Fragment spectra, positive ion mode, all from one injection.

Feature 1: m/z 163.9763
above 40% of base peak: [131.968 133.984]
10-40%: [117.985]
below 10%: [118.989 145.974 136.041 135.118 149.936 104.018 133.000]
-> Reads as inorganic or metal-containing ion. A better scan would help confirm this. Elutes at 39 s.

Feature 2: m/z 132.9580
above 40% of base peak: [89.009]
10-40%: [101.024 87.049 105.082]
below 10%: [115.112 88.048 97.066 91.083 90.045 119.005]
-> Reads as inorganic or metal-containing ion. A better scan would help confirm this. Elutes at 39 s.

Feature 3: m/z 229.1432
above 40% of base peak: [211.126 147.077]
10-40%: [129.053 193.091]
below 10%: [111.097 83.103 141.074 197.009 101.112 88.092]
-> Tentative composition C12H21O4+. A better scan would help confirm this. Some main peaks are unassigned, so the spectrum may be mixed. Elutes at 39 s.

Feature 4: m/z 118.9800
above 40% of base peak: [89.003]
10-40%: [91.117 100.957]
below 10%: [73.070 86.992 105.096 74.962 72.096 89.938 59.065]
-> Reads as inorganic or metal-containing ion. A better scan would help confirm this. Elutes at 39 s.

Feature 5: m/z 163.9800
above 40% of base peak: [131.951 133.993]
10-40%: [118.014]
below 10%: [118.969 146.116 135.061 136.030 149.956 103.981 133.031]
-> Likely iron adduct ion: FeC6H6NO+. A better scan would help confirm this. Elutes at 40 s.

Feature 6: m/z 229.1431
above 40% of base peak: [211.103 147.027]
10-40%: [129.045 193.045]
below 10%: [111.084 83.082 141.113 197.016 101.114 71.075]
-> Tentative composition C12H21O4+. A better scan would help confirm this. Some main peaks are unassigned, so the spectrum may be mixed. Elutes at 40 s.

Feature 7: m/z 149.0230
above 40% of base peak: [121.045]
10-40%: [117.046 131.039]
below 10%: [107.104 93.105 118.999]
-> Tentative composition C8H5O3+. A better scan would help confirm this. Some main peaks are unassigned, so the spectrum may be mixed. Elutes at 40 s.

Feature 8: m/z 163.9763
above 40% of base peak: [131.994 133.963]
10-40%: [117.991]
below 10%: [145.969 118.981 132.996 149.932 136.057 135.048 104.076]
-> Reads as inorganic or metal-containing ion. A better scan would help confirm this. Elutes at 41 s.

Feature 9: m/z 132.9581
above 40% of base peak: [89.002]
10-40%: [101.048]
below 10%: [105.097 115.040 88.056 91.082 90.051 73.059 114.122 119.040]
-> Reads as inorganic or metal-containing ion. A better scan would help confirm this. Elutes at 41 s.

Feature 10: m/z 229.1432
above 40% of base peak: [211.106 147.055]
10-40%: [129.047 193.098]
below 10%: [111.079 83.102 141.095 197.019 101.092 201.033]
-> Composition C12H21O4+; not identified further. A better scan would help confirm this. Some main peaks are unassigned, so the spectrum may be mixed. Elutes at 41 s.

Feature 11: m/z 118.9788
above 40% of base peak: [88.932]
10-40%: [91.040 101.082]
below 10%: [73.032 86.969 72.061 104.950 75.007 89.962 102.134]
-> Reads as inorganic or metal-containing ion. A better scan would help confirm this. Elutes at 41 s.

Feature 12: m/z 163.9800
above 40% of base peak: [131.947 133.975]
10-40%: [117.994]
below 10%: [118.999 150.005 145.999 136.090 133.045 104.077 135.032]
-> Likely iron adduct ion: FeC6H6NO+. A better scan would help confirm this. Elutes at 42 s.

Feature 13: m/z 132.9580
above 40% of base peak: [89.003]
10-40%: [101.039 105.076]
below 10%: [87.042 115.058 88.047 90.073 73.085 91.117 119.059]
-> Reads as inorganic or metal-containing ion. A better scan would help confirm this. Elutes at 42 s.

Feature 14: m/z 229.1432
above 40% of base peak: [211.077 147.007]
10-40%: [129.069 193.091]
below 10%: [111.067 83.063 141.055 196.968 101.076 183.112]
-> Tentative composition C12H21O4+. A better scan would help confirm this. Some main peaks are unassigned, so the spectrum may be mixed. Elutes at 42 s.

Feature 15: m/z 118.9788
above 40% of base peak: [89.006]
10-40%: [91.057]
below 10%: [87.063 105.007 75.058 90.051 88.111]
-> Reads as inorganic or metal-containing ion. A better scan would help confirm this. Elutes at 42 s.

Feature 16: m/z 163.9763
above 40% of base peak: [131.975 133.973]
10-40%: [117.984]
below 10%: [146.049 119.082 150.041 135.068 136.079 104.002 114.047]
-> Reads as inorganic or metal-containing ion. A better scan would help confirm this. Elutes at 43 s.

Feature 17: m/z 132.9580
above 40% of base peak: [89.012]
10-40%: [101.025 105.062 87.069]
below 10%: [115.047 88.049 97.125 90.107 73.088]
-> Reads as inorganic or metal-containing ion. A better scan would help confirm this. Elutes at 43 s.

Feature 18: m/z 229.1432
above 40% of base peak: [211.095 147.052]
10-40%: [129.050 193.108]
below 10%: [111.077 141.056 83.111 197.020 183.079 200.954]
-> Tentative composition C12H21O4+. A better scan would help confirm this. Some main peaks are unassigned, so the spectrum may be mixed. Elutes at 43 s.

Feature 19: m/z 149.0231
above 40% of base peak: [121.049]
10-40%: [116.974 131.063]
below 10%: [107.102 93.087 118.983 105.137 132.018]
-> Tentative composition C8H5O3+. A better scan would help confirm this. Some main peaks are unassigned, so the spectrum may be mixed. Elutes at 43 s.

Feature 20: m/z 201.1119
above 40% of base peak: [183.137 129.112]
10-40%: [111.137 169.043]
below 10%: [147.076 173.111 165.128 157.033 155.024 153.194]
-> Tentative composition C10H17O4+. A better scan would help confirm this. Some main peaks are unassigned, so the spectrum may be mixed. Elutes at 43 s.

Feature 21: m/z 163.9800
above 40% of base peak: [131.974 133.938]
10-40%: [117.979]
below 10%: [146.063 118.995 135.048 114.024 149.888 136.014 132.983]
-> Reads as inorganic or metal-containing ion. A better scan would help confirm this. Elutes at 44 s.

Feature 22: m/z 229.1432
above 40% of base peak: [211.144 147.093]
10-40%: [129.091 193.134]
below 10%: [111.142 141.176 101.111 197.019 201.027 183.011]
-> Tentative composition C12H21O4+. A better scan would help confirm this. Some main peaks are unassigned, so the spectrum may be mixed. Elutes at 44 s.

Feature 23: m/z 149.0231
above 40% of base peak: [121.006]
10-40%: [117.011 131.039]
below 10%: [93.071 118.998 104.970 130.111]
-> Tentative composition C8H5O3+. A better scan would help confirm this. Some main peaks are unassigned, so the spectrum may be mixed. Elutes at 44 s.

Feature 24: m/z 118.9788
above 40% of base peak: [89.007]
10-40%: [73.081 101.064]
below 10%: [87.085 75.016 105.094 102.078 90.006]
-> Reads as inorganic or metal-containing ion. A better scan would help confirm this. Elutes at 44 s.

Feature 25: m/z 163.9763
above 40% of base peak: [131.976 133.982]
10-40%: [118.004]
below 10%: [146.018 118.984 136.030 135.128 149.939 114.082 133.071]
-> Reads as inorganic or metal-containing ion. A better scan would help confirm this. Elutes at 45 s.

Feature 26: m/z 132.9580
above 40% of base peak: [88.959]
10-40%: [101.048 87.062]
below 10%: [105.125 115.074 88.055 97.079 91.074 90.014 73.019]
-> Reads as inorganic or metal-containing ion. A better scan would help confirm this. Elutes at 45 s.

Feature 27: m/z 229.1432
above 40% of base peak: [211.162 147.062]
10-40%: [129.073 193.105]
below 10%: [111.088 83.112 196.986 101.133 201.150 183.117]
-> Composition C12H21O4+; not identified further. A better scan would help confirm this. Some main peaks are unassigned, so the spectrum may be mixed. Elutes at 45 s.

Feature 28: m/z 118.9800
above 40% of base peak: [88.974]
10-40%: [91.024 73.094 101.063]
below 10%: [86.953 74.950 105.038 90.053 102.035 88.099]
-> Reads as inorganic or metal-containing ion. Elutes at 45 s.

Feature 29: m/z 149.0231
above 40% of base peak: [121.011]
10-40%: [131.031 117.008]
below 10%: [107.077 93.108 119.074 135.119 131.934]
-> Tentative composition C8H5O3+. A better scan would help confirm this. Some main peaks are unassigned, so the spectrum may be mixed. Elutes at 45 s.

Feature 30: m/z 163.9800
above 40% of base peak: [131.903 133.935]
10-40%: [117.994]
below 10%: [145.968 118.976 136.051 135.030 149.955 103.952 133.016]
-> Reads as inorganic or metal-containing ion. A better scan would help confirm this. Elutes at 46 s.

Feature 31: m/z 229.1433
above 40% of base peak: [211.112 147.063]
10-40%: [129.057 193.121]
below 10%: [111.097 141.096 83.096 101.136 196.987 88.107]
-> Composition C12H21O4+; not identified further. A better scan would help confirm this. Some main peaks are unassigned, so the spectrum may be mixed. Elutes at 46 s.

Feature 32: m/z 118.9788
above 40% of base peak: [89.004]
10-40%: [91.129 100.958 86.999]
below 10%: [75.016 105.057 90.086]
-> Reads as inorganic or metal-containing ion. A better scan would help confirm this. Elutes at 47 s.

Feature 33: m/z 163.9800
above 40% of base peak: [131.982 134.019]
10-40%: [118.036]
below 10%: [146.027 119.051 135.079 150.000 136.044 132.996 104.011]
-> Reads as inorganic or metal-containing ion. A better scan would help confirm this. Elutes at 47 s.

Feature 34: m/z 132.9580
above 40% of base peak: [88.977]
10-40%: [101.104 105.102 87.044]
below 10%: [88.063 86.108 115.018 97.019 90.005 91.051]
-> Reads as inorganic or metal-containing ion. A better scan would help confirm this. Elutes at 47 s.

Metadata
Source: Homo sapiens
Acquired on: LTQ Orbitrap Velos (Thermo Scientific)
Sample metadata: material: maternal plasma
Study: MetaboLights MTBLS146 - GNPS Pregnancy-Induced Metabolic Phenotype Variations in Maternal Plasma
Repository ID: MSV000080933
